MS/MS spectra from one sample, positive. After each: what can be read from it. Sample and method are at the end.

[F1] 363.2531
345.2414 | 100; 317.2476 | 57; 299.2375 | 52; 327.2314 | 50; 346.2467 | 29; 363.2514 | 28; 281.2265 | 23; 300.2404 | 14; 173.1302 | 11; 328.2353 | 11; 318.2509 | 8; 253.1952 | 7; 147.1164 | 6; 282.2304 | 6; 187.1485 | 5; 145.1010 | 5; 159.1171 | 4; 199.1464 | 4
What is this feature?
Composition C22H35O4+; not identified further. This scan alone may not settle the call. RT = 3.4 min

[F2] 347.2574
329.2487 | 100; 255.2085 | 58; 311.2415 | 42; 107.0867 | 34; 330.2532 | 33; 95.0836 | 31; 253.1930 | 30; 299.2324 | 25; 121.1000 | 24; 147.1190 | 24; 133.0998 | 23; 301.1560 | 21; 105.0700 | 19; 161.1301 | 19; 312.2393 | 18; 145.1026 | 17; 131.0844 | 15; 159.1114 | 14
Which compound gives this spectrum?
Composition C22H35O3+; not identified further. RT = 3.4 min

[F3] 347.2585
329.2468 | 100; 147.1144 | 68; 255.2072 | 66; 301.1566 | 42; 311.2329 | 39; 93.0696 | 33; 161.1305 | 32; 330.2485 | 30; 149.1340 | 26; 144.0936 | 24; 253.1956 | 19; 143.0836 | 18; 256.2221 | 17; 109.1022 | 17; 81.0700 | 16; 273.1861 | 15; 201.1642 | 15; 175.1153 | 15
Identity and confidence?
Ion formula probably C22H35O3+. Much of the strong signal is not assigned to this ion. RT = 3.4 min

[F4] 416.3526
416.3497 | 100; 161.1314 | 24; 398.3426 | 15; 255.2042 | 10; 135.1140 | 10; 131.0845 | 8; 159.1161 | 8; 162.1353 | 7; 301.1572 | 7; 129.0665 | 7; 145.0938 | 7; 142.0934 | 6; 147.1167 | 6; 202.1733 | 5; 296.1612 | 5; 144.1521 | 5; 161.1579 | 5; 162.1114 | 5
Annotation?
[M+H]+ of C27H45NO2; best candidate, uncertain: Tomatidine, CC1CCC2(NC1)OC1CC3C4CCC5CC(O)CCC5(C)C4CCC3(C)C1C2C. RT = 3.4 min

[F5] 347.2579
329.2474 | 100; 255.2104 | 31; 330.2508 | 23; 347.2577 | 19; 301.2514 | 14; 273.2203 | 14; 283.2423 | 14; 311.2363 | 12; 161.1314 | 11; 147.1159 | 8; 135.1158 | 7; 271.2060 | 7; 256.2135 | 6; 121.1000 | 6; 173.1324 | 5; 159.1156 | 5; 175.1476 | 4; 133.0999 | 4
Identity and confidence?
Composition C22H35O3+; not identified further. RT = 3.4 min

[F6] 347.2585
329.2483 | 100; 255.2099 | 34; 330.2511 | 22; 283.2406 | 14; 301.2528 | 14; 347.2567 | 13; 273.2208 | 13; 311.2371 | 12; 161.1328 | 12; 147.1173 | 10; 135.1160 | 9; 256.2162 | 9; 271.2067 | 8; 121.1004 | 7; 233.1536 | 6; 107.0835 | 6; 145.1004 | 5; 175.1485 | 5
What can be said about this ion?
Composition C22H35O3+; not identified further. This ion alone may not settle the call. RT = 3.4 min

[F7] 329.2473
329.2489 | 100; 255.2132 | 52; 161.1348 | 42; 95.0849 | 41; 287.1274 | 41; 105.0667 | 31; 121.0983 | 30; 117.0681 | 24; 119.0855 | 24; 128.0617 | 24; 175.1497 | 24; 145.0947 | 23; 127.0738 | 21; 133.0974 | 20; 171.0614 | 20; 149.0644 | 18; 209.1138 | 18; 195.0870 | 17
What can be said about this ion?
By mass alone: 119.0855 C9H11+, 95.0849 C7H11+. RT = 3.4 min

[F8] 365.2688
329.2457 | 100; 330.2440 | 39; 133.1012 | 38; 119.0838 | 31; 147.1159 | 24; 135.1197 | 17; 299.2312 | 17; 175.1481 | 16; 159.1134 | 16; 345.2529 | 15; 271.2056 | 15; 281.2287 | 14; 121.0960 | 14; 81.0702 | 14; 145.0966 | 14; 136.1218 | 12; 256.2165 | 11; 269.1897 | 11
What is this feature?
Likely formula C22H36O4 ([M+H]+, ion C22H37O4+). Estimated probability 0.75. RT = 3.4 min.
Annotated peaks: 81.0702: C6H9+; 133.1012: C10H13+; 147.1159: C11H15+; 175.1481: C13H19+; 256.2165: C19H28+•; 269.1897: C19H25O+; 329.2457: C22H33O2+

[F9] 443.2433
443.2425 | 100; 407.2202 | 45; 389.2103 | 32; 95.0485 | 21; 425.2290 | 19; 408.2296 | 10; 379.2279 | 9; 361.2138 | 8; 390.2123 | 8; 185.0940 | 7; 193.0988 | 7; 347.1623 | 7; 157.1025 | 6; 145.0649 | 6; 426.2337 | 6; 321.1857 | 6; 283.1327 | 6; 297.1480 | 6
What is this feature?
Likely formula C26H34O6 ([M+H]+, ion C26H35O6+). Estimated probability 0.83. RT = 3.4 min.
Annotated peaks: 95.0485: C6H7O+; 145.0649: C10H9O+; 297.1480: C19H21O3+; 347.1623: C23H23O3+; 361.2138: C25H29O2+; 389.2103: C26H29O3+; 407.2202: C26H31O4+; 425.2290: C26H33O5+; 443.2425: precursor

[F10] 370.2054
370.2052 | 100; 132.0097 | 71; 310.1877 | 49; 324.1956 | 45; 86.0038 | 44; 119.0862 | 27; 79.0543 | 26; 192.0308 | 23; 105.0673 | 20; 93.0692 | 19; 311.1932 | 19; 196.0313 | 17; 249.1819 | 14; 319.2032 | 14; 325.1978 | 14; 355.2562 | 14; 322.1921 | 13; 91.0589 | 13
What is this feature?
By mass alone: 93.0692 C7H9+, 79.0543 C6H7+. RT = 3.5 min

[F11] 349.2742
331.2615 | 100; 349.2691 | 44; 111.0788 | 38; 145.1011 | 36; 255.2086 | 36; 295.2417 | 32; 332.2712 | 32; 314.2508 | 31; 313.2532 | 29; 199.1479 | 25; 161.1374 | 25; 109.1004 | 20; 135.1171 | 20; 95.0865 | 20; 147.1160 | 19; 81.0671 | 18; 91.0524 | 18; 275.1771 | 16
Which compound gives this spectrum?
Composition C22H37O3+; not identified further. RT = 3.5 min

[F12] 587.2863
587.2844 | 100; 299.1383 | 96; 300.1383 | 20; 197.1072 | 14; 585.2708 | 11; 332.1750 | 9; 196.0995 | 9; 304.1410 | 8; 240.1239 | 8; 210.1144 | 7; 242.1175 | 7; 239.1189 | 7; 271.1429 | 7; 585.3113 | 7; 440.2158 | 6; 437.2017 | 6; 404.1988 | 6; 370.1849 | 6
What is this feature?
Ion formula probably C33H39N4O6+. Likely class: Tetrapyrroles and derivatives. Estimated probability 0.79. RT = 3.5 min.
Chance of each structure for C33H38N4O6 [M+H]+: CC=C1C(=Cc2[nH]c(C=c3[nH]c(=CC4=NC(=O)C(CC)=C4C)c(C)c3CCC(=O)O)c(CCC(=O)O)c2C)N=C(O)C1C, p=30%; C=Cc1c(CC2=NC(=O)C(CCC(=O)O)=C2C)[nH]c(Cc2[nH]c(CC3=NC(=O)C(CCC(=O)O)=C3C)c(C)c2CC)c1C, p=5%; C=CC1=C(C)C(=Cc2[nH]c(Cc3[nH]c(C=C4NC(=O)C(C)C4=CC)c(C)c3CCC(=O)O)c(CCC(=O)O)c2C)NC1=O, p=4%; other, p=61%
Annotated peaks: 271.1429: C16H19N2O2+; 299.1383: C17H19N2O3+; 404.1988: C29H26NO+; 440.2158: C24H30N3O5+; 587.2844: precursor

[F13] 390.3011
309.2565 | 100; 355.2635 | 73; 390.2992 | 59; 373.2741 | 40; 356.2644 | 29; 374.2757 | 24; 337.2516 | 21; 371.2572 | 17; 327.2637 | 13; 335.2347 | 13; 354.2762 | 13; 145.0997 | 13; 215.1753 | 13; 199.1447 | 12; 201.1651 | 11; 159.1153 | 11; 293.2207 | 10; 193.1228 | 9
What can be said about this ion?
Ion formula probably C24H40NO3+. This scan alone may not settle the call. RT = 3.5 min

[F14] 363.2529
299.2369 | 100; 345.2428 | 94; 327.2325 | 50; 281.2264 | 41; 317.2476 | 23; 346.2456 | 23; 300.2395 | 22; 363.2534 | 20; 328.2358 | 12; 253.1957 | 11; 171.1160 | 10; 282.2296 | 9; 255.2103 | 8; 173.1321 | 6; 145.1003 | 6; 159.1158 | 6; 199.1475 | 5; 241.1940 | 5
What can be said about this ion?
Composition C22H35O4+; not identified further. This scan alone may not settle the call. RT = 3.5 min

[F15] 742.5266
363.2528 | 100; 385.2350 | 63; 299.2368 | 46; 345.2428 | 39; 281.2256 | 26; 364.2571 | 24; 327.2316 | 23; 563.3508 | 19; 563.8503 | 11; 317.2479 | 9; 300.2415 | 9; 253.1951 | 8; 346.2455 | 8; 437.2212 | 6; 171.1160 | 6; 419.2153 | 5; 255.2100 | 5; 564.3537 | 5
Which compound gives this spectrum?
Ion formula probably C44H72NO8+. This ion alone may not settle the call. Estimated probability 0.71. RT = 3.5 min.
Annotated peaks: 171.1160: C13H15+; 255.2100: C19H27+; 281.2256: C21H29+; 327.2316: C22H31O2+; 345.2428: C25H31N+•; 363.2528: C25H33NO+•; 385.2350: C24H33O4+

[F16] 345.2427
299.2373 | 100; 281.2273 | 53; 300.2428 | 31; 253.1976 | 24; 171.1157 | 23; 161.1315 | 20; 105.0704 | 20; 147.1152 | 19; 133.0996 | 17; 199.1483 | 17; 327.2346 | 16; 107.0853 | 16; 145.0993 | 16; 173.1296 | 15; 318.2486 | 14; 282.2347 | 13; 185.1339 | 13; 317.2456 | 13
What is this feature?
Composition C22H33O3+; not identified further. This scan alone may not settle the call. RT = 3.5 min

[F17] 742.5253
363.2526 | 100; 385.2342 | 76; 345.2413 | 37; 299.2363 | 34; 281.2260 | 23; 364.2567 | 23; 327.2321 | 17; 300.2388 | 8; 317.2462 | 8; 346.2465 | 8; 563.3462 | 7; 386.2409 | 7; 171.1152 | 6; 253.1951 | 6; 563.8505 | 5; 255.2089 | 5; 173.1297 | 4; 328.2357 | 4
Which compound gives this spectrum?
Ion formula probably C44H72NO8+. This ion alone may not settle the call. Estimated probability 0.75. RT = 3.5 min.
Annotated peaks: 171.1152: C13H15+; 255.2089: C19H27+; 281.2260: C21H29+; 299.2363: C21H31O+; 317.2462: C21H33O2+; 345.2413: C22H33O3+; 363.2526: C22H35O4+; 385.2342: C24H33O4+

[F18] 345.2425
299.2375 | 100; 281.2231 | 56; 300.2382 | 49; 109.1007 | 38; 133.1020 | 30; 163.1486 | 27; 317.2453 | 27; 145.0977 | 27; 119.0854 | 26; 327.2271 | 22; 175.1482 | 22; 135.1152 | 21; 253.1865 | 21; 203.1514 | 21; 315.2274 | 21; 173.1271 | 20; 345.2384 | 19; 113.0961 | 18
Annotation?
Composition C22H33O3+; not identified further. RT = 3.5 min

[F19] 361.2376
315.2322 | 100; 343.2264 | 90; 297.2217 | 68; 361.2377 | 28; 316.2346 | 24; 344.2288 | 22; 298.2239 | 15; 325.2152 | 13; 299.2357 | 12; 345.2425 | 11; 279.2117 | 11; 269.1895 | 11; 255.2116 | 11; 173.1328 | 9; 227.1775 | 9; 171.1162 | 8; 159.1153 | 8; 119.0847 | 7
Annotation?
Composition C22H33O4+; not identified further. This scan alone may not settle the call. RT = 3.6 min

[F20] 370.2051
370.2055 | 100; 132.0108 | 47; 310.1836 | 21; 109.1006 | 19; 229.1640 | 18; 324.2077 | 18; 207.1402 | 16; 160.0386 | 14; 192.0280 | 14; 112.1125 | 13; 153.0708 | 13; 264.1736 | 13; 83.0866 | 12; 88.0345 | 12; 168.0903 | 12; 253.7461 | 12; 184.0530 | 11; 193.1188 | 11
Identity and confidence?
Precursor loses C2H4O2 to 310.1836. By mass alone: 109.1006 C8H13+. RT = 3.6 min

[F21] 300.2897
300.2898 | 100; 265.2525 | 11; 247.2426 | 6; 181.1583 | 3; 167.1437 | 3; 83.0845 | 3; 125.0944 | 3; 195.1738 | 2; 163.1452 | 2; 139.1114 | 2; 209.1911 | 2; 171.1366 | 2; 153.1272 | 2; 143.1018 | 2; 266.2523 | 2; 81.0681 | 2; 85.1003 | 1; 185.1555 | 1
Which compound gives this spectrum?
Composition C18H38NO2+; not identified further. This scan alone may not settle the call. RT = 3.6 min

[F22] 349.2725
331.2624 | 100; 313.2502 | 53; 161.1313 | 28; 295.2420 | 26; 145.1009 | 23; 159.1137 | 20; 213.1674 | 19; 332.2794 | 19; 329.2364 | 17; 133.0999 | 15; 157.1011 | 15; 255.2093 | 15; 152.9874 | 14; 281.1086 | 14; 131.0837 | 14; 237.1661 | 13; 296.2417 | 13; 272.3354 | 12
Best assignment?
Precursor loses 2 H2O to 313.2502. Formula candidates: C22H37O3+ (39% of fragment height). Under C22H37O3+: fragments: 331.2624 C22H35O2+, 313.2502 C22H33O+, 255.2093 C19H27+, 161.1313 C12H17+, 157.1011 C12H13+, 145.1009 C11H13+, 133.0999 C10H13+. RT = 3.6 min

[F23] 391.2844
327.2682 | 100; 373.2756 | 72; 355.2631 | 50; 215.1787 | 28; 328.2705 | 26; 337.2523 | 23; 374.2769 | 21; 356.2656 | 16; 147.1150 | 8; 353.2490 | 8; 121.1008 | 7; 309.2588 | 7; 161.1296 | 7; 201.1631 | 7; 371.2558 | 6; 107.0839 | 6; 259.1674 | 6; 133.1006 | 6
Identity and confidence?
Composition C24H39O4+; not identified further. This scan alone may not settle the call. RT = 3.6 min

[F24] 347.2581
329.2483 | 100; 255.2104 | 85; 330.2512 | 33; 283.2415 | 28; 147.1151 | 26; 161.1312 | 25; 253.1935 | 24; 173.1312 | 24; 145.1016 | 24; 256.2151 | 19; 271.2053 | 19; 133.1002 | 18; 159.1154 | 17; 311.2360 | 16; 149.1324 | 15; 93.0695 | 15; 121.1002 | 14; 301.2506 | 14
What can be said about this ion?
Composition C22H35O3+; not identified further. Likely class: Steroids and steroid derivatives. Estimated probability 1.00. RT = 3.7 min.
Annotated peaks: 93.0695: C7H9+; 121.1002: C9H13+; 133.1002: C10H13+; 147.1151: C11H15+; 149.1324: C11H17+; 159.1154: C12H15+; 161.1312: C12H17+; 173.1312: C13H17+; 253.1935: C19H25+; 255.2104: C19H27+; 271.2053: C19H27O+; 283.2415: C21H31+; 301.2506: C21H33O+; 311.2360: C22H31O+

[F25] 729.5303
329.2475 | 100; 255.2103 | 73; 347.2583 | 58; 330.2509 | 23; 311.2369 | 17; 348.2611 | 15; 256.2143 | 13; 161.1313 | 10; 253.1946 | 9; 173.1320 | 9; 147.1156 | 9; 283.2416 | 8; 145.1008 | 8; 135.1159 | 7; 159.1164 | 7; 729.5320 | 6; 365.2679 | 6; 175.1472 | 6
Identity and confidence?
Ion formula probably C44H73O8+. RT = 3.7 min

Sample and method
Organism: Homo sapiens
Instrument: maXis
Study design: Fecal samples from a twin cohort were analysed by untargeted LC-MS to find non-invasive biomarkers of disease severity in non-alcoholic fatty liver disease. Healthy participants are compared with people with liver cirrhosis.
Run details: material: feces; clinical group: healthy; method: reverse phase C18, ESI positive, maXis II; extract: methanol-water (1:1)
Data set: twin study
Keywords: fecal, NAFLD, twins
